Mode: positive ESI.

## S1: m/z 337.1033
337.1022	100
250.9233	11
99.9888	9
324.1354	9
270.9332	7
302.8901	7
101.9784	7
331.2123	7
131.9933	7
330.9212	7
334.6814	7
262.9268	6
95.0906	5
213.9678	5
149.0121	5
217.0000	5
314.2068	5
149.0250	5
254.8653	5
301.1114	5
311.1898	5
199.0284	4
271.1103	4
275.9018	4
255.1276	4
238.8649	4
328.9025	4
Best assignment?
Ion formula probably C18H18NaO5+. Another ion of the same compound would help confirm this. RT 261 s.

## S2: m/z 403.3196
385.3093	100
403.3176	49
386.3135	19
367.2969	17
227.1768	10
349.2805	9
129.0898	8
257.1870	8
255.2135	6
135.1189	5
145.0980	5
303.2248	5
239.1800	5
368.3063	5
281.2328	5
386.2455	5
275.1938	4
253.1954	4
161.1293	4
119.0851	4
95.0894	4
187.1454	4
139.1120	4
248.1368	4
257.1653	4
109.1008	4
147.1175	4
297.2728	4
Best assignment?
The ion is C26H43O3+. A better scan would help confirm this. RT 267 s.
Annotated peaks: m/z 129.0898 C7H13O2+ | m/z 367.2969 C26H39O+ (2 H2O lost) | m/z 385.3093 C26H41O2+ (H2O lost) | m/z 403.3176 precursor

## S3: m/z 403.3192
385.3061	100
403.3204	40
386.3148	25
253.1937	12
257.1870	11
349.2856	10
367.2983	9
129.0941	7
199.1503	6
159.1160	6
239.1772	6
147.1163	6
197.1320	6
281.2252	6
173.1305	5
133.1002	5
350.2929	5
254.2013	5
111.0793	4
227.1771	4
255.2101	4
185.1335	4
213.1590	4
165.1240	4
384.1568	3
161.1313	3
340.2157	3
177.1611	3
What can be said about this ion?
The ion is C26H43O3+. A better scan would help confirm this. RT 267 s.

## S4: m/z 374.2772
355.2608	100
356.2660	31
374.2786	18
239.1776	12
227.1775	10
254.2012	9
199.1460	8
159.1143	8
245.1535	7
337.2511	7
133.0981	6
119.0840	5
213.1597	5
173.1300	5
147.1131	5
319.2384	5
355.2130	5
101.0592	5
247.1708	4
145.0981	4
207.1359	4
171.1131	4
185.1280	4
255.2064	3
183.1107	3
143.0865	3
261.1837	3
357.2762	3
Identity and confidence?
Ranked ion formulas (unconfirmed): C20H37N3NaO2+ (score 0.09, explains 87%). RT 272 s.

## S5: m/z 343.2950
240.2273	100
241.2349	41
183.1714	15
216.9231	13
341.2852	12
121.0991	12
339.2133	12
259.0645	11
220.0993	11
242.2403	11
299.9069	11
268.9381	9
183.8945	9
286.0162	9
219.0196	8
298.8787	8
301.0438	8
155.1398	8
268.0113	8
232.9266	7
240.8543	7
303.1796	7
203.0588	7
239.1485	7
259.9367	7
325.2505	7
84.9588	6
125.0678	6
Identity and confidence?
Ion formula probably C19H39N2O3+. Much of the strong signal is not assigned to this ion. RT 277 s.

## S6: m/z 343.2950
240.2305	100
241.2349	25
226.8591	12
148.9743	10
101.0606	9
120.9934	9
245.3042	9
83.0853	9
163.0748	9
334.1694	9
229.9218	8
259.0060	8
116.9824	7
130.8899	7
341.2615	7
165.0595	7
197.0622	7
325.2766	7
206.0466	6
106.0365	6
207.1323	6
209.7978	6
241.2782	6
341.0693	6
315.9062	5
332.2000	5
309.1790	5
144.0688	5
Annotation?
Ion formula probably C19H39N2O3+. Class: Carboxylic acids and derivatives. RT 277 s.
Annotated peaks: m/z 83.0853 C6H11+ | m/z 101.0606 C5H9O2+ | m/z 163.0748 C10H11O2+ | m/z 240.2305 C15H30NO+

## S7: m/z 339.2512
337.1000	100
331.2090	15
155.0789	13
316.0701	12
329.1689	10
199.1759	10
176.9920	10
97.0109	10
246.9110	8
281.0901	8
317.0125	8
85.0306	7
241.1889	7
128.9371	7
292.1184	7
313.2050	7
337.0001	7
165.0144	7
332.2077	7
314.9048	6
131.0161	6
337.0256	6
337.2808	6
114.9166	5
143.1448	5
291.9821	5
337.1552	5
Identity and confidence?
Ion formula probably C18H36NaO4+. A better scan would help confirm this. Much of the strong signal is not assigned to this ion. RT 284 s.

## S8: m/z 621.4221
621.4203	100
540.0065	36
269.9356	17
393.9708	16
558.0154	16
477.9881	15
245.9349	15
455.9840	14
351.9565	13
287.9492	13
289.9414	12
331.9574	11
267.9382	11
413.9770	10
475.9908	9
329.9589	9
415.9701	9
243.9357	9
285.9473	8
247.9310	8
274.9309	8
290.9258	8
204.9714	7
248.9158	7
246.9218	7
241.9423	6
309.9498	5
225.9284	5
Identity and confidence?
Ion formula probably C30H62NaO11+. Another ion of the same compound would help confirm this. Much of the strong signal is not assigned to this ion. RT 291 s.

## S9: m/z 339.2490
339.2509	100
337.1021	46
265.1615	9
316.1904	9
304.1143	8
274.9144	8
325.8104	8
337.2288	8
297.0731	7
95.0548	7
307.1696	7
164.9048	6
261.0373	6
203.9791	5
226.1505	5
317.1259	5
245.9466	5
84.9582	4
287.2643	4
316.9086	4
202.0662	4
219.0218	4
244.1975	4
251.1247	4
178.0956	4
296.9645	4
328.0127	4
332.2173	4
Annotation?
Ion formula probably C18H36NaO4+. A better scan would help confirm this. RT 294 s.

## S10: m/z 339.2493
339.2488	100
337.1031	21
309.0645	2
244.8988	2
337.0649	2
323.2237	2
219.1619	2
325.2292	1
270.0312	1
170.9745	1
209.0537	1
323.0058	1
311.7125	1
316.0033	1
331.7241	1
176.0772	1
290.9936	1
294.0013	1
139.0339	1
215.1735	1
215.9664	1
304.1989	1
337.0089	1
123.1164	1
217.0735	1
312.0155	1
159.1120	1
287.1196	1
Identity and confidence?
Ion formula probably C18H36NaO4+. A better scan would help confirm this. RT 295 s.

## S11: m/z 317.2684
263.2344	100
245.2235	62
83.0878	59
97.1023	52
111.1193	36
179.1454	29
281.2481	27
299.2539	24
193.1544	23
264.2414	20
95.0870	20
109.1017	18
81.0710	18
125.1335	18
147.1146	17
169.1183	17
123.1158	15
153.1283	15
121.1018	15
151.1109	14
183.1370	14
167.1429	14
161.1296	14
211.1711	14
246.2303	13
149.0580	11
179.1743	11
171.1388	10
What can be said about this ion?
The ion is C18H37O4+. A better scan would help confirm this. RT 295 s.

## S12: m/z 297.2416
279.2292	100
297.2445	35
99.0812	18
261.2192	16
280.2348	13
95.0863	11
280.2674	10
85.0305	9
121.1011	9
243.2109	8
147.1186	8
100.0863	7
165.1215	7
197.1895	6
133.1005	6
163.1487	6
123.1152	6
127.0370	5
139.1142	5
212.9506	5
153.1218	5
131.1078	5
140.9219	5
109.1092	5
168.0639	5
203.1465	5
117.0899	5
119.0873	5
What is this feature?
C18H33O3+; most likely C18H32O3 as [M+H]+. No structure assigned. Class: Fatty Acyls. RT 309 s.
Annotated peaks: m/z 95.0863 C7H11+ | m/z 99.0812 C6H11O+ | m/z 117.0899 C6H13O2+ | m/z 121.1011 C9H13+ | m/z 133.1005 C10H13+ | m/z 163.1487 C12H19+ | m/z 197.1895 C13H25O+ | m/z 243.2109 C18H27+ (3 H2O lost) | m/z 261.2192 C18H29O+ (2 H2O lost) | m/z 279.2292 C18H31O2+ (H2O lost) | m/z 297.2445 precursor

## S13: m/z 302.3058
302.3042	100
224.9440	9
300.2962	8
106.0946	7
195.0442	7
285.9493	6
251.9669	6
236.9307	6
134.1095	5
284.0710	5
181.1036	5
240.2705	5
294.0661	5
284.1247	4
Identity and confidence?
Ion formula probably C18H40NO2+. RT 313 s.

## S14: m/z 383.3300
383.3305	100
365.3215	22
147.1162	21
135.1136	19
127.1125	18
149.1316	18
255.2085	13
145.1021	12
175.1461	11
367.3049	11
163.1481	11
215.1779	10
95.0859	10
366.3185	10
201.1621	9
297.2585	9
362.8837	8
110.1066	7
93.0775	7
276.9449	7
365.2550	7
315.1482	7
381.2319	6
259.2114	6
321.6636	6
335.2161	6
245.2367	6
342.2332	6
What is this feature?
The ion is C27H43O+. RT 317 s.

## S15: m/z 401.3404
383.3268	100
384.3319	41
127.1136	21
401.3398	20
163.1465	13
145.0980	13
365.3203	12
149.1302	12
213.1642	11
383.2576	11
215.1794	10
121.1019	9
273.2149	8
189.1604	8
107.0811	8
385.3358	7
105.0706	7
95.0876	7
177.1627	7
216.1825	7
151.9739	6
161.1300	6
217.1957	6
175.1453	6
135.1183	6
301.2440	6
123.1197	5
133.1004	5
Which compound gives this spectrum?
The ion is C27H45O2+. RT 317 s.

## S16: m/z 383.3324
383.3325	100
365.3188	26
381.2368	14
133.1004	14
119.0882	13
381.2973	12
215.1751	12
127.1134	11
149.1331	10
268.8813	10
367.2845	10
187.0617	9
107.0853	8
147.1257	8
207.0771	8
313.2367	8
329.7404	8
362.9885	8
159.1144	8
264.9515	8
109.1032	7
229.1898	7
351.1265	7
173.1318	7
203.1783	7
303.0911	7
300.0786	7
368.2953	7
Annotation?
Ion formula probably C27H43O+. RT 318 s.

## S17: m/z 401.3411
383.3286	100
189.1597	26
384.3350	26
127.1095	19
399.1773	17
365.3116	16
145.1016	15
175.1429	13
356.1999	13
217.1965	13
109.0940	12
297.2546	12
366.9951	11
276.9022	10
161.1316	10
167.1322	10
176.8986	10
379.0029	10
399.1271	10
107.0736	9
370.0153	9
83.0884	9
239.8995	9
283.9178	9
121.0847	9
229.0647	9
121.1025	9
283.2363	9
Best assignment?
The ion is C27H45O2+. Much of the strong signal is not assigned to this ion. RT 318 s.

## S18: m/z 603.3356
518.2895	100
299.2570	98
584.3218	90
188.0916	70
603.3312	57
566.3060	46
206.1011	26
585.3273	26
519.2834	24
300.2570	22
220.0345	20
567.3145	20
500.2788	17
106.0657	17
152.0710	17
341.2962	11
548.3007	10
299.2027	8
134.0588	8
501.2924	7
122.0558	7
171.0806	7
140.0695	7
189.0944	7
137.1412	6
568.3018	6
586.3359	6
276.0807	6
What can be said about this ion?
Losses from the precursor: 2 H2O to 567.3145. By mass alone: 152.0710 C8H10NO2+, 106.0657 C7H8N+. RT 319 s.

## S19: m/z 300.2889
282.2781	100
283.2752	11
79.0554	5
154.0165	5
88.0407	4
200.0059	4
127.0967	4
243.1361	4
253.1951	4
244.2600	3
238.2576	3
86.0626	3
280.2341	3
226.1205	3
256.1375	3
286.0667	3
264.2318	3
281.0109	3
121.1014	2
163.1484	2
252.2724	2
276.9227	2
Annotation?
C18H38NO2+; most likely C18H37NO2 as [M+H]+. No structure assigned. RT 323 s.
Annotated peaks: m/z 79.0554 C6H7+ | m/z 282.2781 C18H36NO+ (H2O lost)

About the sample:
Sample origin: Homo sapiens
Mass spectrometer: impact
Extract: ethanol-water (9:1)
Material: feces
Clinical group: healthy
Method: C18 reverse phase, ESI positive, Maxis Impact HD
Time: day 24
Data set: Malawi Legume Study
